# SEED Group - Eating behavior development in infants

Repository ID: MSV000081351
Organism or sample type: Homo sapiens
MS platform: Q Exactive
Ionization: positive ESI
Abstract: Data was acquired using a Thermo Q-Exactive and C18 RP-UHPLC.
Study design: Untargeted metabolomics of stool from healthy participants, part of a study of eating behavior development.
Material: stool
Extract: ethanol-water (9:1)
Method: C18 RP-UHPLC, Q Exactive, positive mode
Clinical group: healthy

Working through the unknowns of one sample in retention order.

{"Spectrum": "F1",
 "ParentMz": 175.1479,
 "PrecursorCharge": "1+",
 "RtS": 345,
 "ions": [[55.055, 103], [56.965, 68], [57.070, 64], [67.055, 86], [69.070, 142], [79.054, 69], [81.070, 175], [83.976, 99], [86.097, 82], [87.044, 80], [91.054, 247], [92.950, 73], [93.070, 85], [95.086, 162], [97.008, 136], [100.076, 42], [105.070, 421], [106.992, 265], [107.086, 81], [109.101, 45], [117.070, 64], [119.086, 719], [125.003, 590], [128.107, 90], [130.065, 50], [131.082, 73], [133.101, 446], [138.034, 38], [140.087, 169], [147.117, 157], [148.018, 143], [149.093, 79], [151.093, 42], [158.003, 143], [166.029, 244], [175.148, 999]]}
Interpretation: Neutral losses: C2H4 to 147.117, C4H8 to 119.086, C5H8 to 107.086. Low-mass fragments fit 147.117 C11H15+, 119.086 C9H11+, 117.070 C9H9+, 109.101 C8H13+, 107.086 C8H11+, 105.070 C8H9+, 95.086 C7H11+, 93.070 C7H9+, 91.054 C7H7+, 81.070 C6H9+, 79.054 C6H7+, 69.070 C5H9+, 67.055 C5H7+, 57.070 C4H9+, 55.055 C4H7+.

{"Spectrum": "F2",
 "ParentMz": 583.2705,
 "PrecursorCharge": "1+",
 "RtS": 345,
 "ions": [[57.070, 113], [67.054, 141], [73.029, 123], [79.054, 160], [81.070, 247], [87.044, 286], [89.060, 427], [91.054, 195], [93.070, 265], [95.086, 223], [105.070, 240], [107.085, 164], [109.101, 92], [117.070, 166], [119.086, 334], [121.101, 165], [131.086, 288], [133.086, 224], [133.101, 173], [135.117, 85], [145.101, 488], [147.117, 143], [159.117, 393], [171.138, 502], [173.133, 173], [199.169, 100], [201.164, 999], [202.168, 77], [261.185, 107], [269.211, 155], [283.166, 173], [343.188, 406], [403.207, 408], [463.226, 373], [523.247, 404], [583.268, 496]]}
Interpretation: Likely formula C27H44O12 ([M+Na]+, ion C27H44NaO12+). Another ion of the same compound would help confirm this. Confidence 0.79.
Annotated peaks: 57.070: C4H9+ | 67.054: C5H7+ | 73.029: C3H5O2+ | 79.054: C6H7+ | 81.070: C6H9+ | 87.044: C4H7O2+ | 89.060: C4H9O2+ | 91.054: C7H7+ | 93.070: C7H9+ | 95.086: C7H11+ | 105.070: C8H9+ | 107.085: C8H11+ | 109.101: C8H13+ | 117.070: C9H9+ | 119.086: C9H11+ | 121.101: C9H13+ | 131.086: C10H11+ | 135.117: C10H15+ | 145.101: C11H13+ | 147.117: C11H15+ | 159.117: C12H15+ | 171.138: C10H19O2+ | 173.133: C13H17+ | 199.169: C12H23O2+ | 201.164: C15H21+ | 261.185: C17H25O2+ | 269.211: C16H29O3+ | 283.166: C17H24NaO2+ | 343.188: C19H28NaO4+ | 403.207: C21H32NaO6+ loss of C6H12O6 | 583.268: C27H44NaO12+ precursor

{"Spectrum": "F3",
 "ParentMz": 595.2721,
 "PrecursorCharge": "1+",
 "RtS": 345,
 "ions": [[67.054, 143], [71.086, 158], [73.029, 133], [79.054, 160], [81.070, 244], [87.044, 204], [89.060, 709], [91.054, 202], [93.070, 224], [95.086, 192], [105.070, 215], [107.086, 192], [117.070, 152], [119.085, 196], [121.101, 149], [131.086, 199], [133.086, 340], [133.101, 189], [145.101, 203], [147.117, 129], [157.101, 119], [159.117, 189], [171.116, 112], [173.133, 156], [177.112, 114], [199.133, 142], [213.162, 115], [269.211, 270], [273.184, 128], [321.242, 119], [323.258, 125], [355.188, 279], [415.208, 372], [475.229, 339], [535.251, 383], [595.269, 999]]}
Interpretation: Neutral losses: C2H4O2 to 535.251, C6H12O6 to 415.208. Low-mass fragments fit 173.133 C13H17+, 171.116 C13H15+, 159.117 C12H15+, 157.101 C12H13+, 147.117 C11H15+, 145.101 C11H13+, 131.086 C10H11+, 121.101 C9H13+, 119.085 C9H11+, 117.070 C9H9+, 107.086 C8H11+, 105.070 C8H9+, 95.086 C7H11+, 93.070 C7H9+, 91.054 C7H7+, 89.060 C4H9O2+, 87.044 C4H7O2+, 81.070 C6H9+, 79.054 C6H7+, 73.029 C3H5O2+, 71.086 C5H11+, 67.054 C5H7+. Formula candidates: C28H44NaO12+, score 0.20.
